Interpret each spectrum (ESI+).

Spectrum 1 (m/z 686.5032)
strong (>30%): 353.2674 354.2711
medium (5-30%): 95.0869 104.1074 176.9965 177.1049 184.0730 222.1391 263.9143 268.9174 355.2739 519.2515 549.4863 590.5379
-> Low-mass fragments fit 104.1074 C5H14NO+, 95.0869 C7H11+. Elutes at 8.3 min.

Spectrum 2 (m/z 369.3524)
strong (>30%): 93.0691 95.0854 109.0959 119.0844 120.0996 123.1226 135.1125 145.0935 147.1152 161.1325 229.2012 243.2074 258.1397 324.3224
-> Ion formula probably C27H45+. Some main peaks are unassigned, so the spectrum may be mixed. Elutes at 11.9 min.

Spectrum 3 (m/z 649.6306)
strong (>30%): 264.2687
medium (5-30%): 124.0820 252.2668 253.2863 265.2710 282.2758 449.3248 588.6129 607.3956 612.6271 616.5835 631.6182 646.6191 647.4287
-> A weak lead: Cer 42:2;O2, C42H81NO3, [M+H]+. The selected precursor is its M+1 isotope peak. Elutes at 12.7 min.

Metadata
Study organism: Homo sapiens
Instrument: maXis
Preparation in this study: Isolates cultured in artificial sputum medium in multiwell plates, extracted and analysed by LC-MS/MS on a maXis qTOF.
Medium: artificial sputum medium
Material: culture
Study: CF Strains ASM Media
